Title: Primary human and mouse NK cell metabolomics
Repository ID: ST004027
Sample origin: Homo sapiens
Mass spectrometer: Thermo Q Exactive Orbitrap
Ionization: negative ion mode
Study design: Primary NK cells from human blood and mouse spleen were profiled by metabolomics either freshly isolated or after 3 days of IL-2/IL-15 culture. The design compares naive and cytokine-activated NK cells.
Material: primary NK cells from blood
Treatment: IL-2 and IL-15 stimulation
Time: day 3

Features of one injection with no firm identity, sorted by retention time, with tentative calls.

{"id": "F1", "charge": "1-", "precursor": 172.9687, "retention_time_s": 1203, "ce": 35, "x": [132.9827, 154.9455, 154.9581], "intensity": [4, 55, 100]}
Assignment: Reads as inorganic or metal-containing ion. The spectrum may be mixed.

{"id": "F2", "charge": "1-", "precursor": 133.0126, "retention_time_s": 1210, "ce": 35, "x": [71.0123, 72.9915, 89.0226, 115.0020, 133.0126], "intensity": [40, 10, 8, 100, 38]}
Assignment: Neutral losses: H2O to 115.0020, C2H4O2 to 72.9915. No formula scored well. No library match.

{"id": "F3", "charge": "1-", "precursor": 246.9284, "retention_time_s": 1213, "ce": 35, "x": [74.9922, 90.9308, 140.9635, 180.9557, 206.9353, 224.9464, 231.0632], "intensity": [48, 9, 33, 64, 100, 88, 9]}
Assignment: Reads as inorganic or metal-containing ion.

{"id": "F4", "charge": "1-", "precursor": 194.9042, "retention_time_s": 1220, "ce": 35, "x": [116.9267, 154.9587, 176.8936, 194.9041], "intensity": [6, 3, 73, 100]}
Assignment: Reads as inorganic or metal-containing ion.

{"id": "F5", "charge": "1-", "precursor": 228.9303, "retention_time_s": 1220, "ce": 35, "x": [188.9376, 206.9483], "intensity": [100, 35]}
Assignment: Reads as inorganic or metal-containing ion. This scan alone may not settle the call.

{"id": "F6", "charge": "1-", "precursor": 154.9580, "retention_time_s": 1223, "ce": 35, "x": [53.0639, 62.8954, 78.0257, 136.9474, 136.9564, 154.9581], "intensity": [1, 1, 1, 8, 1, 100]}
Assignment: Reads as inorganic or metal-containing ion.

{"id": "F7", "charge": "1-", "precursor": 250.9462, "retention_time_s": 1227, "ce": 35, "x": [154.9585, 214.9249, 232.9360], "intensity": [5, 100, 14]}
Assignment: Reads as inorganic or metal-containing ion.

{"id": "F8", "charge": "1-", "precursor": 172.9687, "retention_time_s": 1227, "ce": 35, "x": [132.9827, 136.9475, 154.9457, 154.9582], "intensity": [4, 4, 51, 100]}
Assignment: Reads as inorganic or metal-containing ion.

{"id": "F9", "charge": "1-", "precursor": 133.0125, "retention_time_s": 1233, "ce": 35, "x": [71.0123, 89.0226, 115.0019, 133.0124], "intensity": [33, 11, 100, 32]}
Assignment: Neutral losses: H2O to 115.0019, CO2 to 89.0226. No formula scored well. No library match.

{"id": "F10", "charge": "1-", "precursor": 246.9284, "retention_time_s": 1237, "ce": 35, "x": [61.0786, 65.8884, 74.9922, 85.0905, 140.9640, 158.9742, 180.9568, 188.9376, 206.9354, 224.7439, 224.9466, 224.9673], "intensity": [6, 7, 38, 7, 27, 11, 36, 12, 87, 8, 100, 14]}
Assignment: Reads as inorganic or metal-containing ion.

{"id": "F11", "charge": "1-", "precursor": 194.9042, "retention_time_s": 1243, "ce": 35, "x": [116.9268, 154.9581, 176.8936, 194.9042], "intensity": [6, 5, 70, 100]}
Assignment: Reads as inorganic or metal-containing ion.

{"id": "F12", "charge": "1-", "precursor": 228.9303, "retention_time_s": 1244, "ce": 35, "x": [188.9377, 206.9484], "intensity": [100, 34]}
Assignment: Reads as inorganic or metal-containing ion.

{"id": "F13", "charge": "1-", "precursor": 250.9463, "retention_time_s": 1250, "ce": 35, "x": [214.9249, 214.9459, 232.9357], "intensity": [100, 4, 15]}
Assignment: Reads as inorganic or metal-containing ion.

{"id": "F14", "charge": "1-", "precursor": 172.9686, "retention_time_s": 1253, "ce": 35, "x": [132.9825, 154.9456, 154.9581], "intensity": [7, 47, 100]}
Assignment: Reads as inorganic or metal-containing ion.

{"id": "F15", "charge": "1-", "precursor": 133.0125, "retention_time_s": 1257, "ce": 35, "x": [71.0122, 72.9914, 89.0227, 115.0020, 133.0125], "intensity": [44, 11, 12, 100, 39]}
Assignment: Neutral losses: H2O to 115.0020, CO2 to 89.0227, C2H4O2 to 72.9914. No formula scored well. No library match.

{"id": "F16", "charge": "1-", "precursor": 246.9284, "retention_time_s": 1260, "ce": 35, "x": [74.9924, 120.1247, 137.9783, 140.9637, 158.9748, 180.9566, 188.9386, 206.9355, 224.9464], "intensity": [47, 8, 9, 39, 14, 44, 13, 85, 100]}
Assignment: Reads as inorganic or metal-containing ion.
